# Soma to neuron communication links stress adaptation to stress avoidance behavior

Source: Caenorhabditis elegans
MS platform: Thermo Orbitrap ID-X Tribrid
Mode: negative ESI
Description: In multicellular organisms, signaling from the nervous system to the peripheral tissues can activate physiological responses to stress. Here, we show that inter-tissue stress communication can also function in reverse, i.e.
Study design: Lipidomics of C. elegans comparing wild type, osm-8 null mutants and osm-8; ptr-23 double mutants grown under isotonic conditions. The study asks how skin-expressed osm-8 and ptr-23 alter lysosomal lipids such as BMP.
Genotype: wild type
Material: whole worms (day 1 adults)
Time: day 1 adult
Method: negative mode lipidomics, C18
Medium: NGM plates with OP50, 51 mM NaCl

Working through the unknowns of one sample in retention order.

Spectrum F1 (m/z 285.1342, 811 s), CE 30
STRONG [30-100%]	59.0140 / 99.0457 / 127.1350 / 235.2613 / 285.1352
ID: Ion formula probably C14H21O6-. Estimated probability 0.84. The spectrum may be mixed.
Peak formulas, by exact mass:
m/z 59.0140 C2H3O2-
m/z 99.0457 C5H7O2- loss of C9H14O4
m/z 285.1352 C14H21O6- precursor

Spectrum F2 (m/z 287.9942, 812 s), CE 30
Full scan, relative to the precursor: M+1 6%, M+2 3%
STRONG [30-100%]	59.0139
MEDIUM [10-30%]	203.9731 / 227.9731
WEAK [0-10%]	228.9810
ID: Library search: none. Candidate ion formulas, none certain: C8H8N3O5P2- (100% of fragment height); C6H11NO8PS- (100% of fragment height). If right, neutral C8H9N3O5P2, [M-H]-. Under C8H8N3O5P2-: main product ions: 227.9731 C6H4N3O3P2-, 203.9731 C4H4N3O3P2-, 59.0139 C2H3O2-. Mass differences fit C2H4O2 to 227.9731.

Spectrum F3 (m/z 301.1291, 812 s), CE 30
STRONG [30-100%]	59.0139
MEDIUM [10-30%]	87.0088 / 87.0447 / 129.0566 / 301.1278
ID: Ion formula probably C14H21O7-. Estimated probability 0.68. The spectrum may be mixed.
Peak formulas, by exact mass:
m/z 59.0139 C2H3O2-
m/z 87.0088 C3H3O3-
m/z 87.0447 C4H7O2-
m/z 129.0566 C6H9O3- loss of C8H12O4
m/z 301.1278 C14H21O7- precursor

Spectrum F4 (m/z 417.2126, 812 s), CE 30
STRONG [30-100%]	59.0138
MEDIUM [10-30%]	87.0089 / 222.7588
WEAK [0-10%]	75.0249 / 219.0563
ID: Ion formula probably C20H33O9-. Estimated probability 0.72. The spectrum may be mixed.
Peak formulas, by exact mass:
m/z 59.0138 C2H3O2-
m/z 87.0089 C3H3O3-

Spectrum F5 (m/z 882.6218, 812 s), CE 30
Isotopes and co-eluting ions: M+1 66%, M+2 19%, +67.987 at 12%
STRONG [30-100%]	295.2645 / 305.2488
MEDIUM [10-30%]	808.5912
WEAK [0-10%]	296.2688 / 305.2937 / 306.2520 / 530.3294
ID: Ion C49H89NO10P-, likely [M+CH3COO]- of C47H86NO8P; structure open. Estimated probability 0.89.
Peak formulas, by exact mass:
m/z 295.2645 C19H35O2-
m/z 305.2488 C20H33O2-

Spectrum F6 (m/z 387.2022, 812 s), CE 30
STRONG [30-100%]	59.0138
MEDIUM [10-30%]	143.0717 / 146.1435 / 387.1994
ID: Ion formula probably C19H31O8-. Estimated probability 0.64. The spectrum may be mixed.
Peak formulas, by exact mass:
m/z 59.0138 C2H3O2-
m/z 143.0717 C7H11O3-
m/z 387.1994 C19H31O8- precursor

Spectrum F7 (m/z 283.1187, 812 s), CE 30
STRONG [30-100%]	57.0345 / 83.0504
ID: Ion formula probably C14H19O6-. Estimated probability 0.61. The spectrum may be mixed.
Peak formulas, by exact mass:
m/z 57.0345 C3H5O-
m/z 83.0504 C5H7O-

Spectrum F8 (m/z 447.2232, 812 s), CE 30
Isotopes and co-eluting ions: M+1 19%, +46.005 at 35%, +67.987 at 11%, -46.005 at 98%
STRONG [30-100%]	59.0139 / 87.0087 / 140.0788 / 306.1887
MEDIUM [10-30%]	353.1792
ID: Ion formula probably C21H35O10-. Estimated probability 0.89.
Peak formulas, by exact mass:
m/z 59.0139 C2H3O2-
m/z 87.0087 C3H3O3-

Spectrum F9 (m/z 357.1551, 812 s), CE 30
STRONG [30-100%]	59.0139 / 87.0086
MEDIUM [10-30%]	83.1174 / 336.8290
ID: Ion formula probably C17H25O8-. Estimated probability 0.90. The spectrum may be mixed.
Peak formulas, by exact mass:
m/z 59.0139 C2H3O2-
m/z 87.0086 C3H3O3-

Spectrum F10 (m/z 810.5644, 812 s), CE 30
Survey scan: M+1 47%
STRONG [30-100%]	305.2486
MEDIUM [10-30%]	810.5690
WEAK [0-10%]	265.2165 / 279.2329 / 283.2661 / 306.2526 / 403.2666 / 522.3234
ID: Ion formula probably C45H81NO9P-. Estimated probability 0.71.
Peak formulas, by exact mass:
m/z 265.2165 C17H29O2-
m/z 279.2329 C18H31O2-
m/z 305.2486 C20H33O2-
m/z 810.5690 C45H81NO9P- precursor

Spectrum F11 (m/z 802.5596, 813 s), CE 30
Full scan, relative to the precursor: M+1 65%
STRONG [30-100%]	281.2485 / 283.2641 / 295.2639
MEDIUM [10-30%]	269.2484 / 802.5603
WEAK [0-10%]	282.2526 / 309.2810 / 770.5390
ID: Ion formula probably C43H81NO10P-. Likely class: Glycerophospholipids. Estimated probability 0.67.
Peak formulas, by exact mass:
m/z 269.2484 C17H33O2-
m/z 281.2485 C18H33O2-
m/z 283.2641 C18H35O2-
m/z 295.2639 C19H35O2-
m/z 802.5603 C43H81NO10P- precursor
Possible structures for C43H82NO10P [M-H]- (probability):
CCCCCCCCC=CCCCCCCCC(=O)OC(COC(=O)CCCCCCCCCCCCCCCCC)COP(=O)(O)OCCNCC(=O)O 7%
CCCCCCCCC=CCCCCCCCC(=O)OCC(COP(=O)(O)OCC(N)(CO)CO)OC(=O)CCCCCCCC=CCCCCCCCC 5%
other 88%

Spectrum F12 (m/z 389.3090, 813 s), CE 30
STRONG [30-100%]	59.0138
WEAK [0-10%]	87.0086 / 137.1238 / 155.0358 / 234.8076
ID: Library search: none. Candidate ion formulas, none certain: C22H45O3S- (64% of fragment height). The spectrum may be mixed.

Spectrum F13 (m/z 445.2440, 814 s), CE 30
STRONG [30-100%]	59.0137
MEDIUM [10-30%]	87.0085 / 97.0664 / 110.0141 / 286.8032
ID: Ion formula probably C22H37O9-. A better scan would help confirm this. Estimated probability 0.89. The spectrum may be mixed.
Peak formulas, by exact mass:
m/z 59.0137 C2H3O2-
m/z 87.0085 C3H3O3-
m/z 97.0664 C6H9O-

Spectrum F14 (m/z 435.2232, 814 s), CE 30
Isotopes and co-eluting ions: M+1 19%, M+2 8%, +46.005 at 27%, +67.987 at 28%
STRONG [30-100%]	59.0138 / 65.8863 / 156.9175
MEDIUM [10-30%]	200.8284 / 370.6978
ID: Composition C20H35O10-; not identified further. A better scan would help confirm this. Some main peaks are unassigned, so the spectrum may be mixed.

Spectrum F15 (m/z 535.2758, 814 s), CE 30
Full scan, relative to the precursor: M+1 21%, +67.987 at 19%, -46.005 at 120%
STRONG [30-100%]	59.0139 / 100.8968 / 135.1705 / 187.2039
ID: Ion formula probably C25H43O12-. Another ion of the same compound would help confirm this. Some main peaks are unassigned, so the spectrum may be mixed.

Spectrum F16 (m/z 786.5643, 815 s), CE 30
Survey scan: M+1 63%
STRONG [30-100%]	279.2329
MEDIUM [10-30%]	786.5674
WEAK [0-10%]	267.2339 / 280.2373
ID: Ion C43H81NO9P-, likely [M-H]- of C43H82NO9P; structure open. Estimated probability 0.72.
Peak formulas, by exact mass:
m/z 279.2329 C18H31O2-
m/z 786.5674 C43H81NO9P- precursor
